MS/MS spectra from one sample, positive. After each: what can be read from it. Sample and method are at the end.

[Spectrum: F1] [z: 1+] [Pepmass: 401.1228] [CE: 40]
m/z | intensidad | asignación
107.0495 | 2329 | C7H7O+
151.0389 | 2287 | C8H7O3+
167.0702 | 9999 | C9H11O3+
175.0391 | 1626 | C10H7O3+
181.0495 | 2578 | C9H9O4+
191.0700 | 3166 | C11H11O3+
205.0854 | 1510 | 
207.0649 | 4179 | C11H11O4+
217.0856 | 2374 | C13H13O3+
219.1025 | 1296 | C13H15O3+
315.0862 | 2773 | C17H15O6+ loss of C4H6O2
323.1278 | 1337 | C20H19O4+ loss of CH2O4
330.1093 | 2995 | 
331.1169 | 1306 | 
343.1177 | 1645 | C19H19O6+ loss of C2H2O2
351.1243 | 2193 | 
383.1502 | 5463 | 
401.1175 | 2688 | 
Tentative composition C21H21O8+. This ion alone may not settle the call. (p = 0.73) The spectrum may be mixed. Observed at 337 s.

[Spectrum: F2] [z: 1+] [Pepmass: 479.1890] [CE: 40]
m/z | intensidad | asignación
72.0812 | 76 | 
81.0701 | 82 | C6H9+
214.1085 | 572 | 
231.1362 | 140 | C13H20NaO2+
245.0637 | 92 | C8H14NaO7+
271.0422 | 114 | C9H12NaO8+
289.0530 | 550 | C9H14NaO9+
300.9650 | 164 | 
317.0653 | 118 | C14H14NaO7+
332.1351 | 147 | 
375.1779 | 103 | C19H28NaO6+
378.0974 | 151 | 
393.1890 | 532 | C19H30NaO7+ loss of C3H2O3
411.1989 | 133 | 
417.1891 | 84 | C21H30NaO7+ loss of CH2O3
435.1990 | 1621 | C21H32NaO8+ loss of CO2
447.2454 | 125 | 
479.1895 | 9999 | C22H32NaO10+ (precursor)
Ion C22H32NaO10+, likely [M+Na]+ of C22H32O10; structure open. (p = 0.79). Observed at 341 s.
Structure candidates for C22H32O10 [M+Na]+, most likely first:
13% CC1=CC(=O)CC(C)(C)C1C=CC(C)OC1OC(COC(=O)CC(=O)O)C(O)C(O)C1O (in silico)
87% none of these

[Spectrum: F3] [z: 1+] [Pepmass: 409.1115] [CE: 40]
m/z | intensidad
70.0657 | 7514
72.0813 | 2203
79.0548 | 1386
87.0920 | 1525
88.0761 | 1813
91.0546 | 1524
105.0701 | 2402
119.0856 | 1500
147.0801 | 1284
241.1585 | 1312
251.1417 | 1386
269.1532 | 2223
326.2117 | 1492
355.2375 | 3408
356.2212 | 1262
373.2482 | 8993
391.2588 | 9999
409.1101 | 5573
Fragments with one fitting formula: 119.0856 C9H11+, 105.0701 C8H9+, 91.0546 C7H7+, 88.0761 C4H10NO+, 87.0920 C4H11N2+, 79.0548 C6H7+, 72.0813 C4H10N+, 70.0657 C4H8N+. Commonly read as 91.0546 (benzyl or tropylium), 70.0657 (proline immonium), though other structures fit. The spectrum may be mixed. Observed at 340 s.

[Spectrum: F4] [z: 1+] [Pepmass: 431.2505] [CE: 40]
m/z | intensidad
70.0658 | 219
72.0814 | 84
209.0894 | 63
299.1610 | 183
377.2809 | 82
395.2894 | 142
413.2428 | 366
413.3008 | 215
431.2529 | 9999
Tentative composition C19H35N4O7+. This spectrum alone may not be enough to confirm it. Observed at 338 s.

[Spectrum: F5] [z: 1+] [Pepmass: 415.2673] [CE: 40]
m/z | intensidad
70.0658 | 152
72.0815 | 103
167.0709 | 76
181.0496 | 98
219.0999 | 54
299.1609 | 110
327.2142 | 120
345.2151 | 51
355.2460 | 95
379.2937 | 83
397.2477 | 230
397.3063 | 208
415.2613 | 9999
Neutral losses: C2H4O2 to 355.2460. Fragments with one fitting formula: 167.0709 C9H11O3+, 72.0815 C4H10N+, 70.0658 C4H8N+. Commonly read as 70.0658 (proline immonium), though other structures fit. The spectrum may be mixed. Observed at 341 s.

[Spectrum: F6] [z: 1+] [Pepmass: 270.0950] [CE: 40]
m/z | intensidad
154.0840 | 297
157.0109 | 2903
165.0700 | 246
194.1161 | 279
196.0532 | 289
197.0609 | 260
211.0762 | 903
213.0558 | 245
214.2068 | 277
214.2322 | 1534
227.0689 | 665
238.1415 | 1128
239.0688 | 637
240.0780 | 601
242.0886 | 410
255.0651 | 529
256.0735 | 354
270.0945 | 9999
No confident match or formula. Observed at 338 s.

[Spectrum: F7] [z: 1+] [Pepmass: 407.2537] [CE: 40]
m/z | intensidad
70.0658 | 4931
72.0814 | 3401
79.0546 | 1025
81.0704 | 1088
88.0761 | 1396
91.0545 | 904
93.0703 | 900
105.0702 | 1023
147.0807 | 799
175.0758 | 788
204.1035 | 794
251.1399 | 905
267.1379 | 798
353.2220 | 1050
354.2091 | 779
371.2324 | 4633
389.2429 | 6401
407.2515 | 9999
Neutral losses: 2 H2O to 371.2324, 3 H2O to 353.2220. Fragments with one fitting formula: 105.0702 C8H9+, 93.0703 C7H9+, 91.0545 C7H7+, 88.0761 C4H10NO+, 81.0704 C6H9+, 79.0546 C6H7+, 72.0814 C4H10N+, 70.0658 C4H8N+. Commonly read as 70.0658 (proline immonium), though other structures fit. Observed at 341 s.

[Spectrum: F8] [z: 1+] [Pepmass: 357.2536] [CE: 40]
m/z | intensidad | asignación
67.0550 | 1273 | C5H7+
70.0658 | 2536 | C4H8N+
72.0814 | 5624 | C4H10N+
79.0549 | 810 | C6H7+
81.0705 | 1474 | C6H9+
91.0547 | 842 | C7H7+
137.0597 | 1997 | C8H9O2+
151.0389 | 1107 | 
167.0704 | 1616 | 
204.1023 | 895 | C12H14NO2+
216.0686 | 1008 | 
216.1094 | 1098 | 
217.0711 | 1311 | 
221.1284 | 828 | C12H17N2O2+
286.1800 | 914 | C18H24NO2+ loss of C4H9N
325.1064 | 937 | 
340.2272 | 4831 | C22H30NO2+ loss of NH3
357.2567 | 9999 | C22H33N2O2+ (precursor)
Tentative composition C22H33N2O2+. (p = 0.59) The spectrum may be mixed. Observed at 337 s.

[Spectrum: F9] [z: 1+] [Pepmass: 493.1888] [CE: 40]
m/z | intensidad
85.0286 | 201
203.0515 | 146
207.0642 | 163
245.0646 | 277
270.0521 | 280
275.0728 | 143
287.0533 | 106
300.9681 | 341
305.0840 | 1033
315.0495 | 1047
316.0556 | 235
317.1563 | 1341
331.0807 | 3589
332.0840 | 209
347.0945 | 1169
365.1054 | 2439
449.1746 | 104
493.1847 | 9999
Neutral losses: C6H8O6 to 317.1563. Fragments with one fitting formula: 85.0286 C4H5O2+. Observed at 338 s.

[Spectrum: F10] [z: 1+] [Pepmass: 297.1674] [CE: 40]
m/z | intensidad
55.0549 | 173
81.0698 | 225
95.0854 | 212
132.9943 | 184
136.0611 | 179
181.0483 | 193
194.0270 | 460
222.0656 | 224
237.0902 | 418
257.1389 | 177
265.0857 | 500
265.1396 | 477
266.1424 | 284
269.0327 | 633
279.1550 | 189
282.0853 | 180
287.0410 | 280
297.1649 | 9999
Fragments with one fitting formula: 95.0854 C7H11+, 81.0698 C6H9+, 55.0549 C4H7+. The spectrum may be mixed. Observed at 337 s.

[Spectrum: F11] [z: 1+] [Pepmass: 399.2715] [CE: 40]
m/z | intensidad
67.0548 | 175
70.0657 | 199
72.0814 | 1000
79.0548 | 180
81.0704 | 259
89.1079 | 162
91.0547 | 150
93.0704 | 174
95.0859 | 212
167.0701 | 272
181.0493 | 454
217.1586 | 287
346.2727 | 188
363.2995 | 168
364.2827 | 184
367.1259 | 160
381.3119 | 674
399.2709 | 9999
Fragments with one fitting formula: 95.0859 C7H11+, 93.0704 C7H9+, 91.0547 C7H7+, 89.1079 C4H13N2+, 81.0704 C6H9+, 79.0548 C6H7+, 72.0814 C4H10N+, 70.0657 C4H8N+, 67.0548 C5H7+. Commonly read as 91.0547 (benzyl or tropylium), 70.0657 (proline immonium), though other structures fit. The spectrum may be mixed. Observed at 338 s.

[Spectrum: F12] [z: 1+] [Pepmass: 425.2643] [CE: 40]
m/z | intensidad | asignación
70.0658 | 3357 | C4H8N+
72.0814 | 1363 | C4H10N+
81.0703 | 626 | C6H9+
88.0761 | 844 | C4H10NO+
91.0545 | 522 | C7H7+
93.0701 | 548 | C7H9+
105.0700 | 499 | C8H9+
177.0549 | 925 | C10H9O3+
203.0532 | 1566 | 
204.0570 | 489 | 
205.0573 | 770 | 
230.0550 | 1700 | 
263.1254 | 1841 | C10H19N2O6+
371.2314 | 1391 | C19H33NO6+•
389.2429 | 2542 | 
407.1674 | 501 | 
407.2544 | 3426 | C22H35N2O5+ loss of H2O
425.2601 | 9999 | 
Ion C22H37N2O6+, likely [M+H]+ of C22H36N2O6; structure open. (p = 0.76) The spectrum may be mixed. Observed at 341 s.

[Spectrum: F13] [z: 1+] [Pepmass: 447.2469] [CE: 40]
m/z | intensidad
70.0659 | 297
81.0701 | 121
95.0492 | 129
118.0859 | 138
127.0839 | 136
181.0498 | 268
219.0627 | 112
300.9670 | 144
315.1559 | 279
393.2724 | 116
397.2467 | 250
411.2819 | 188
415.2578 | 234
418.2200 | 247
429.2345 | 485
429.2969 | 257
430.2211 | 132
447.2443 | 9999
Neutral losses: NH3 to 430.2211. Fragments with one fitting formula: 95.0492 C6H7O+, 81.0701 C6H9+, 70.0659 C4H8N+. Commonly read as 70.0659 (proline immonium), though other structures fit. Observed at 340 s.

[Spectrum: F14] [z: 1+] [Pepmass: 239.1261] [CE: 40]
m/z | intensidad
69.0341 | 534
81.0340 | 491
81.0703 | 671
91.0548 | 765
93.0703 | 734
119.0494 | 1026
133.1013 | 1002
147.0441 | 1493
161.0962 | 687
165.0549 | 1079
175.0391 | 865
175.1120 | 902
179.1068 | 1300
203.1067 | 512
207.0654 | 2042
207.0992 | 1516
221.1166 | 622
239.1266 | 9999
Neutral losses: H2O to 221.1166, 2 H2O to 203.1067. Fragments with one fitting formula: 133.1013 C10H13+, 81.0703 C6H9+, 69.0341 C4H5O+. Observed at 342 s.

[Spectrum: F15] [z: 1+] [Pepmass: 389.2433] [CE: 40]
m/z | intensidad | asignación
70.0658 | 9058 | C4H8N+
72.0815 | 4573 | C4H10N+
79.0548 | 2193 | C6H7+
81.0700 | 1842 | C6H9+
88.0762 | 2251 | C4H10NO+
95.0496 | 2040 | C6H7O+
137.0594 | 3594 | C8H9O2+
167.0705 | 3909 | C9H11O3+
177.0551 | 2408 | C10H9O3+
181.0495 | 6463 | C9H9O4+
189.0909 | 1996 | C12H13O2+
209.0803 | 1916 | 
213.1099 | 7467 | 
227.1646 | 1957 | C13H23O3+
353.2209 | 2328 | 
371.1476 | 2456 | 
371.2310 | 9999 | 
371.2879 | 2290 | 
Tentative composition C22H33N2O4+. This ion alone may not settle the call. (p = 0.79) The spectrum may be mixed. Observed at 341 s.

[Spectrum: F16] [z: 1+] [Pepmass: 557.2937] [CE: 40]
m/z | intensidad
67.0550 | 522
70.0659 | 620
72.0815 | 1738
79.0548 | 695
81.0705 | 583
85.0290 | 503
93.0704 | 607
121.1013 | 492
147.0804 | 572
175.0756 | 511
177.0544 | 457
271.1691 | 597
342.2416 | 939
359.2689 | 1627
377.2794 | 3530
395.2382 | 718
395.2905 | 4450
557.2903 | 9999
Fragments with one fitting formula: 121.1013 C9H13+, 93.0704 C7H9+, 85.0290 C4H5O2+, 81.0705 C6H9+, 79.0548 C6H7+, 72.0815 C4H10N+, 70.0659 C4H8N+, 67.0550 C5H7+. The spectrum may be mixed. Observed at 339 s.

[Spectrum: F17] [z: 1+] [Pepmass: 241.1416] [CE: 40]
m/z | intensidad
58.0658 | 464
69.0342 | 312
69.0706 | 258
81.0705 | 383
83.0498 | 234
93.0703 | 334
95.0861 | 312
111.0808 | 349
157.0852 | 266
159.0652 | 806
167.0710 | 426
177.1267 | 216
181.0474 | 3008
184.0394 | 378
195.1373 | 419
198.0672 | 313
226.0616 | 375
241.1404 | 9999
Tentative composition C11H22NaO4+. This ion alone may not settle the call. The spectrum may be mixed. Observed at 338 s.

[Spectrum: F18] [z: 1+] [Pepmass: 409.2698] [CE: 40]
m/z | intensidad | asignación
70.0658 | 8907 | C4H8N+
72.0814 | 1955 | C4H10N+
79.0549 | 1280 | C6H7+
87.0922 | 1778 | C4H11N2+
88.0762 | 1960 | C4H10NO+
91.0546 | 1550 | C7H7+
105.0702 | 2328 | C8H9+
119.0858 | 1644 | C9H11+
147.0805 | 1316 | C10H11O+
223.1483 | 1197 | C17H19+
241.1605 | 1277 | 
251.1417 | 1542 | 
269.1535 | 2237 | 
326.2112 | 1602 | C21H28NO2+ loss of CH9NO3
355.2379 | 3389 | C22H31N2O2+ loss of 3 H2O
373.2488 | 8812 | C22H33N2O3+ loss of 2 H2O
391.2592 | 9999 | C22H35N2O4+ loss of H2O
409.2735 | 6718 | C22H37N2O5+ (precursor)
Tentative composition C22H37N2O5+. This scan alone may not settle the call. (p = 0.79). Observed at 341 s.

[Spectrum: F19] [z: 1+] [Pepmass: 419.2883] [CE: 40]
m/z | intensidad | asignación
72.0814 | 1601 | C4H10N+
81.0706 | 297 | C6H9+
95.0858 | 423 | C7H11+
167.0704 | 1407 | C9H11O3+
168.0734 | 588 | 
169.0755 | 416 | 
177.0549 | 344 | C10H9O3+
181.0496 | 992 | C9H9O4+
182.0526 | 268 | 
191.0704 | 350 | C11H11O3+
209.0811 | 616 | C11H13O4+
315.0861 | 319 | 
330.1101 | 415 | 
366.2998 | 484 | C22H40NO3+ loss of NNaO
383.3259 | 268 | 
401.1557 | 314 | 
401.3353 | 425 | 
419.2867 | 9999 | C22H40N2NaO4+ (precursor)
Tentative composition C22H40N2NaO4+. This scan alone may not settle the call. (p = 0.79) The spectrum may be mixed. Observed at 341 s.

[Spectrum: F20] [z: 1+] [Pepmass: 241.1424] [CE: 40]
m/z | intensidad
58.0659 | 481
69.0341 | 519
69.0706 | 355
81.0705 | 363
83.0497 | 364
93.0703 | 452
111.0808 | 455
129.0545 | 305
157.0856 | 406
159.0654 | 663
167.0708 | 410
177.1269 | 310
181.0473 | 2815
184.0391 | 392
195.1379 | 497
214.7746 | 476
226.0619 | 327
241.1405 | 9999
Fragments with one fitting formula: 111.0808 C7H11O+, 93.0703 C7H9+, 83.0497 C5H7O+, 81.0705 C6H9+, 69.0706 C5H9+, 69.0341 C4H5O+, 58.0659 C3H8N+. The spectrum may be mixed. Observed at 337 s.

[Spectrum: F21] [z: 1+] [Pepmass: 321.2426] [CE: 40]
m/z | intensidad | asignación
79.0547 | 1252 | C6H7+
81.0340 | 1840 | C5H5O+
81.0705 | 4166 | C6H9+
93.0704 | 2054 | C7H9+
95.0497 | 4812 | C6H7O+
95.0862 | 1726 | C7H11+
105.0704 | 1241 | C8H9+
107.0858 | 1726 | C8H11+
109.0652 | 9999 | C7H9O+
109.1014 | 1748 | C8H13+
121.1014 | 1577 | C9H13+
123.1168 | 1624 | C9H15+
145.0283 | 1407 | 
177.0548 | 3001 | 
214.2209 | 1940 | 
303.2329 | 1859 | C20H31O2+ loss of H2O
304.1917 | 1502 | 
321.2408 | 4947 | C20H33O3+ (precursor)
Ion C20H33O3+, likely [M+H]+ of C20H32O3; structure open. (p = 0.80) The spectrum may be mixed. Observed at 336 s.

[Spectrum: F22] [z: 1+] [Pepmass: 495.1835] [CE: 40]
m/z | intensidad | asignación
55.0181 | 255 | C3H3O+
55.0217 | 197 | 
70.0658 | 138 | 
104.9926 | 144 | 
149.0966 | 112 | C10H13O+
203.0534 | 107 | C6H12NaO6+
207.0658 | 225 | C11H11O4+
229.1209 | 127 | C13H18NaO2+
245.0640 | 168 | C8H14NaO7+
247.1312 | 282 | C13H20NaO3+
255.0982 | 100 | 
289.0529 | 439 | C9H14NaO9+
300.9629 | 170 | 
367.1099 | 110 | 
391.1727 | 109 | C19H28NaO7+
409.1833 | 720 | C19H30NaO8+ loss of C3H2O3
451.1941 | 1579 | C21H32NaO9+ loss of CO2
495.1854 | 9999 | C22H32NaO11+ (precursor)
Tentative composition C22H32NaO11+. (p = 0.68). Observed at 338 s.

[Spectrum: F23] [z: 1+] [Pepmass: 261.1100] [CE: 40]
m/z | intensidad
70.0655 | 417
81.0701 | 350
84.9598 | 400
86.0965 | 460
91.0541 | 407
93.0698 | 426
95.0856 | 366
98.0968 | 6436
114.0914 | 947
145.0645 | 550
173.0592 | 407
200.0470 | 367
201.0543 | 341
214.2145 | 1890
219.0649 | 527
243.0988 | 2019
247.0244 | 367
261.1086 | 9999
Fragments with one fitting formula: 114.0914 C6H12NO+, 98.0968 C6H12N+, 95.0856 C7H11+, 93.0698 C7H9+, 91.0541 C7H7+, 86.0965 C5H12N+, 81.0701 C6H9+, 70.0655 C4H8N+. The spectrum may be mixed. Observed at 339 s.

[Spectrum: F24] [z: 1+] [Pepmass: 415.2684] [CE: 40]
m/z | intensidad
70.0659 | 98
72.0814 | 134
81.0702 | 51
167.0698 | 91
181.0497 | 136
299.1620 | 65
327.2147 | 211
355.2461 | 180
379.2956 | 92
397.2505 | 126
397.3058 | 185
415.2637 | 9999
Fragments with one fitting formula: 81.0702 C6H9+, 72.0814 C4H10N+, 70.0659 C4H8N+. Commonly read as 70.0659 (proline immonium), though other structures fit. Observed at 339 s.

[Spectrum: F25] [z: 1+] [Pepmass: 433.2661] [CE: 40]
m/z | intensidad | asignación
58.0658 | 87 | C3H8N+
67.0548 | 84 | C5H7+
70.0658 | 355 | C4H8N+
72.0813 | 214 | C4H10N+
81.0703 | 68 | C6H9+
95.0857 | 92 | C7H11+
167.0708 | 63 | C9H11O3+
181.0492 | 238 | C9H9O4+
228.1601 | 60 | C12H22NO3+
245.1865 | 66 | C12H25N2O3+
271.0597 | 528 | 
317.1729 | 225 | C17H26NaO4+
379.2975 | 73 | 
397.3055 | 107 | 
403.1367 | 82 | 
415.2564 | 516 | C22H36N2NaO4+ loss of H2O
415.3172 | 524 | 
433.2690 | 9999 | C22H38N2NaO5+ (precursor)
Ion C22H38N2NaO5+, likely [M+Na]+ of C22H38N2O5; structure open. This ion alone may not settle the call. (p = 0.85). Observed at 336 s.

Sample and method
Source: Triticum aestivum
Instrument: Thermo Q Exactive HF-X Orbitrap
Method: positive polarity, C18
Material: grain
Extract: 80% methanol
Strain: Zhoumai 22
Sample: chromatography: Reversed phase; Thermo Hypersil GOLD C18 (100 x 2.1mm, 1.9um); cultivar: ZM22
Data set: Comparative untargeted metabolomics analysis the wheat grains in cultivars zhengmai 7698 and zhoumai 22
